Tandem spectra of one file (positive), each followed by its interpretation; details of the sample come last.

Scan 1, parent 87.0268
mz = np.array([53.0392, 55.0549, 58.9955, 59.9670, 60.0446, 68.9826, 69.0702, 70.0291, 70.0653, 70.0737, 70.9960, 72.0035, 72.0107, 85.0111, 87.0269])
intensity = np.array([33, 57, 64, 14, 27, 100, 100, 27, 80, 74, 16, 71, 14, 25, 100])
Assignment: Neutral losses: C2H4 to 58.9955, H2S to 53.0392. Small ions: 53.0392 C4H5+. No formula scored well. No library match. The spectrum may be mixed. It comes off at 0.8 min. Energy setting: 40.

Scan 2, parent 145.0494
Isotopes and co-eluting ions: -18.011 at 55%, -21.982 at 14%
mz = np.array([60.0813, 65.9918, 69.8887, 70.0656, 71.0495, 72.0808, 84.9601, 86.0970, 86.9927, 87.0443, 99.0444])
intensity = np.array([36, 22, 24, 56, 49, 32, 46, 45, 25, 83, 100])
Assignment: Neutral losses: CH2O2 to 99.0444, C2H2O3 to 71.0495. Small ions: 99.0444 C5H7O2+, 87.0443 C4H7O2+, 71.0495 C4H7O+. No formula scored well. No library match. It comes off at 0.8 min. Energy setting: 40.

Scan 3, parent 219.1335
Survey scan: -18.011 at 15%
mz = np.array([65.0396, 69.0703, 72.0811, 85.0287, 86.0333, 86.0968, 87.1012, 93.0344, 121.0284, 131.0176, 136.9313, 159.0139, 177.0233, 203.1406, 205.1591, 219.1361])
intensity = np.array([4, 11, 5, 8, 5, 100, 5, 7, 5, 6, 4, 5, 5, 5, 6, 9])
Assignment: C9H19N2O4+; most likely C9H18N2O4 as [M+H]+. No structure assigned. This spectrum alone may not be enough to confirm it. It comes off at 0.9 min. Energy setting: 40.
Candidates for C9H18N2O4 [M+H]+, with the chance of each: isoleucylserine, CCC(C)C(N)C(=O)NC(CO)C(=O)O: 12% | other: 88%
Assigned peaks: m/z 65.0396 C5H5+ | m/z 69.0703 C5H9+ | m/z 72.0811 C4H10N+ | m/z 85.0287 C4H5O2+ | m/z 86.0968 C5H12N+ | m/z 93.0344 C6H5O+ | m/z 219.1361 C9H19N2O4+ precursor

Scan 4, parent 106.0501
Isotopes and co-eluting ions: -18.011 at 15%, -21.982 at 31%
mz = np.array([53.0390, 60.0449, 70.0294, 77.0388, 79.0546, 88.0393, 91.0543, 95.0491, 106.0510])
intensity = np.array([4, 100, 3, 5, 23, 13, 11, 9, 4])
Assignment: Likely SERINE, NC(CO)C(=O)O (C3H7NO3, [M+H]+). Class: Carboxylic acids and derivatives. It comes off at 1.0 min. Energy setting: 40.
Candidates for C3H7NO3 [M+H]+, with the chance of each: SERINE, NC(CO)C(=O)O: 88% | other: 12%
Assigned peaks: m/z 60.0449 C2H6NO+ | m/z 88.0393 C3H6NO2+ | m/z 106.0510 C3H8NO3+ precursor

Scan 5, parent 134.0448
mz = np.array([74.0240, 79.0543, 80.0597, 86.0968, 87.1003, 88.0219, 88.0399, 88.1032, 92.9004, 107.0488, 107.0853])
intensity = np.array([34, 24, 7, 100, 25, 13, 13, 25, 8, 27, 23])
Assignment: Composition C4H8NO4+; not identified further. Much of the strong signal is not assigned to this ion. The spectrum may be mixed. It comes off at 1.1 min. Energy setting: 40.

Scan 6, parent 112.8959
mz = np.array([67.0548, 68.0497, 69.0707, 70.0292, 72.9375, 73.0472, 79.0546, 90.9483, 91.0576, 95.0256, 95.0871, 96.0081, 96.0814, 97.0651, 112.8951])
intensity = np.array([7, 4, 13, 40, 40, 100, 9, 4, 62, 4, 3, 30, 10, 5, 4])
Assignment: No formula scored well. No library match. The spectrum may be mixed. It comes off at 1.2 min. Energy setting: 40.

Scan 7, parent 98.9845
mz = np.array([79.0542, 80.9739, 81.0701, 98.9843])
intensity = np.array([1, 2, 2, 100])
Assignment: Composition H4O4P+; not identified further. Possibly formed in the source. It comes off at 1.4 min. Energy setting: 40.

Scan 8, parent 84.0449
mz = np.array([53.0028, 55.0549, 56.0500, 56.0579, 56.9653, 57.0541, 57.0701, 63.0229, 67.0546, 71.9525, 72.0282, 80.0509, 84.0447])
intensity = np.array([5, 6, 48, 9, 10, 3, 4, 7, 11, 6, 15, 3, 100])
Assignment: C4H6NO+; most likely C4H5NO as [M+H]+. No structure assigned. The spectrum may be mixed. It comes off at 1.4 min. Energy setting: 40.

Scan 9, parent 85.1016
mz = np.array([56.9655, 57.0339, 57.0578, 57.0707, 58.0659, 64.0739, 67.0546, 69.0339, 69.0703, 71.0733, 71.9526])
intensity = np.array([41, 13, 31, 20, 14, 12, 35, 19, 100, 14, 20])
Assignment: Best ion formula, uncertain: C6H13+. The spectrum may be mixed. It comes off at 1.5 min. Energy setting: 40.

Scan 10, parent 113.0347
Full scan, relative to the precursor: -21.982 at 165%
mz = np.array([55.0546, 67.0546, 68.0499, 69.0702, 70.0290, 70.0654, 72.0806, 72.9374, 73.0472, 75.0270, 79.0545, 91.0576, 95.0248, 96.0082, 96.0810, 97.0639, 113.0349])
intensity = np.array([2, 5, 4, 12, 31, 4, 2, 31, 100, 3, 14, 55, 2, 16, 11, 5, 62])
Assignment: Composition C4H5N2O2+; not identified further. Much of the strong signal is not assigned to this ion. It comes off at 1.5 min. Energy setting: 40.

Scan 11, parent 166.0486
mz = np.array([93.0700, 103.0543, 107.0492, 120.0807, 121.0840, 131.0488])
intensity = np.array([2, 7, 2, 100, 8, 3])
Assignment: Small ions: 103.0543 C8H7+. No formula scored well. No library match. The spectrum may be mixed. It comes off at 1.7 min. Energy setting: 40.

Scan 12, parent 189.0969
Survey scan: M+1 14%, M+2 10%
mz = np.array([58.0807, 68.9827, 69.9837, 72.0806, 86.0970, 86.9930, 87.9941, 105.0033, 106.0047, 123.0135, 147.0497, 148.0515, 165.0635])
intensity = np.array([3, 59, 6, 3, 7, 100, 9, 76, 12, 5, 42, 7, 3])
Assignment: Neutral losses: C3H6 to 147.0497. No formula scored well. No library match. It comes off at 1.9 min. Energy setting: 40.

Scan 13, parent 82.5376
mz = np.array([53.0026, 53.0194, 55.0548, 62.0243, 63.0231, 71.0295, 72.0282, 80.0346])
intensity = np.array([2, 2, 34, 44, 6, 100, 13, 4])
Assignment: No formula scored well. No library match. The spectrum may be mixed. It comes off at 2.1 min. Energy setting: 40.

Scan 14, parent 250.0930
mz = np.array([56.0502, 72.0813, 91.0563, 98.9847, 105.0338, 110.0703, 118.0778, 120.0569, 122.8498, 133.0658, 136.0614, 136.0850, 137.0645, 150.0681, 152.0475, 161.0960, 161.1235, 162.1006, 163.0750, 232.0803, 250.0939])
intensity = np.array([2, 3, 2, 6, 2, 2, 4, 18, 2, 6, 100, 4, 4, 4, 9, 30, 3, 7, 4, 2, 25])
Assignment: No formula scored well. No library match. It comes off at 2.2 min. Energy setting: 40.

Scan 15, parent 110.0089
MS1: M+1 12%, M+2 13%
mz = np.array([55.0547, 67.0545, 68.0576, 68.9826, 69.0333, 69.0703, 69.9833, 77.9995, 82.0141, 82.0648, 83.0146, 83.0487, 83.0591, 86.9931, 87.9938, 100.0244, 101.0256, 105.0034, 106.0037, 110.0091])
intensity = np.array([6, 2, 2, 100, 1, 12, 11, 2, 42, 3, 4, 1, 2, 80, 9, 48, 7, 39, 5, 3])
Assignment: Likely magnesium adduct ion: MgC3H4NO2+. It comes off at 2.3 min. Energy setting: 40.

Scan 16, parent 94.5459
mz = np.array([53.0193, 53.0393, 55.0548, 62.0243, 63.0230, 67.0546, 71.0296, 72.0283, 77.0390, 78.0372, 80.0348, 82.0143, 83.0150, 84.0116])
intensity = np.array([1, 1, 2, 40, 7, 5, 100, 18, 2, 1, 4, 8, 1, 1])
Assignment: No formula scored well. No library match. The spectrum may be mixed. It comes off at 2.4 min. Energy setting: 40.

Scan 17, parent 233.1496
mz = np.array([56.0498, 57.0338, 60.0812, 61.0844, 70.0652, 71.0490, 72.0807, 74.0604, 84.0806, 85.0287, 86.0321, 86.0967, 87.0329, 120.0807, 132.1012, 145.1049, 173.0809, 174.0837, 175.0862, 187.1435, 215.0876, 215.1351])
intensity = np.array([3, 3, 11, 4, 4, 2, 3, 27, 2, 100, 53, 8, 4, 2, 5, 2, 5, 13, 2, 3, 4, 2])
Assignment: Small ions: 86.0967 C5H12N+, 85.0287 C4H5O2+, 74.0604 C3H8NO+, 60.0812 C3H10N+. Possible markers: 85.0287 (the acylcarnitine marker). No formula scored well. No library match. The spectrum may be mixed. It comes off at 2.4 min. Energy setting: 40.

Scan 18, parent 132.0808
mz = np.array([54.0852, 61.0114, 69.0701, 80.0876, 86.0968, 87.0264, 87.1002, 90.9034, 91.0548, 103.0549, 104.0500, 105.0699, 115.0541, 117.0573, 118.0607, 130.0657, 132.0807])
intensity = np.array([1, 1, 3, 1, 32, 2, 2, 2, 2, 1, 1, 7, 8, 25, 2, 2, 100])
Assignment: Composition C9H10N+; not identified further. Class: Indoles and derivatives. The spectrum may be mixed. It comes off at 2.7 min. Energy setting: 40.
Assigned peaks: m/z 91.0548 C7H7+ | m/z 105.0699 C8H9+ | m/z 115.0541 C9H7+ | m/z 117.0573 C8H7N+• | m/z 132.0807 C9H10N+ precursor

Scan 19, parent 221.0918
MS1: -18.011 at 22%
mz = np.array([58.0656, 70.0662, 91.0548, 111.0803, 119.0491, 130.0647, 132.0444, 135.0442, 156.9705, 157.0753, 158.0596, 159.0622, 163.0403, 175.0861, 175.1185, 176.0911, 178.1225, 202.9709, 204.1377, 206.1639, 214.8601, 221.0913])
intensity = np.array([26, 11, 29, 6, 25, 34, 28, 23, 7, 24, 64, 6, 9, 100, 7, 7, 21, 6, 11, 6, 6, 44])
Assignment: [M+H]+ of C11H12N2O3; best candidate, uncertain: Oxindolylalanine, NC(CC1C(=O)Nc2ccccc21)C(=O)O. It comes off at 2.7 min. Energy setting: 40.
Candidates for C11H12N2O3 [M+H]+, with the chance of each: Oxindolylalanine, NC(CC1C(=O)Nc2ccccc21)C(=O)O: 58% | O=C(O)C1CC2c3ccccc3NOC2N1: 4% | other: 38%
Assigned peaks: m/z 58.0656 C3H8N+ | m/z 91.0548 C7H7+ | m/z 111.0803 C7H11O+ | m/z 119.0491 C8H7O+ | m/z 130.0647 C9H8N+ | m/z 132.0444 C8H6NO+ | m/z 135.0442 C8H7O2+ | m/z 157.0753 C10H9N2+ | m/z 158.0596 C10H8NO+ | m/z 175.0861 C10H11N2O+ | m/z 221.0913 C11H13N2O3+ precursor

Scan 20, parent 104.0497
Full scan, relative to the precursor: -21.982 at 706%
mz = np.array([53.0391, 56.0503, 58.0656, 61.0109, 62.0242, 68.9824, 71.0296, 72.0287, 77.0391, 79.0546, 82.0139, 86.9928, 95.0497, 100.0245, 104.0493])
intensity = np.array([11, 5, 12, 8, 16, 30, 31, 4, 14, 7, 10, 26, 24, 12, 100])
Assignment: Best ion formula, uncertain: C7H6N+. This spectrum alone may not be enough to confirm it. Much of the strong signal is not assigned to this ion. It comes off at 2.7 min. Energy setting: 40.

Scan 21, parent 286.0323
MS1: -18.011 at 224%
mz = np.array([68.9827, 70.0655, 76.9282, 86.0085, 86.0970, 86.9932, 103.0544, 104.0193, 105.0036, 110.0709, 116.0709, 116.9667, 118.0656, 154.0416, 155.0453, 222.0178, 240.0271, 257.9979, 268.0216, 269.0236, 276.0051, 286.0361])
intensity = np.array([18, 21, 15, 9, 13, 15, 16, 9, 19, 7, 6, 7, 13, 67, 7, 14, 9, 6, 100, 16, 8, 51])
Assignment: Neutral losses: H2O to 268.0216, CH2O2 + H2O to 222.0178. Tentative formulas, best first: C7H13NO9P+ 0.75. If right, neutral C7H12NO9P, [M+H]+. Assuming C7H13NO9P+: fragments: 268.0216 C7H11NO8P+, 240.0271 C6H11NO7P+, 116.0709 C5H10NO2+, 86.0970 C5H12N+, 70.0655 C4H8N+. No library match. It comes off at 2.7 min. Energy setting: 40.

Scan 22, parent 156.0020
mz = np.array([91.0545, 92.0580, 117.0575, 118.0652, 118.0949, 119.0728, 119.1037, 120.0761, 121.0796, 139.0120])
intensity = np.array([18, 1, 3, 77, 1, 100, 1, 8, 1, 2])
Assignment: No formula scored well. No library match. The spectrum may be mixed. It comes off at 2.8 min. Energy setting: 40.

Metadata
Organism: Homo sapiens
Instrument: Thermo Orbitrap Exploris 120
This injection: method: positive ion mode, C18; material: whole blood; chromatography: Reversed phase; ACQUITY UPLC BEH C18 (100 x 2.1mm,1.7um)
Study: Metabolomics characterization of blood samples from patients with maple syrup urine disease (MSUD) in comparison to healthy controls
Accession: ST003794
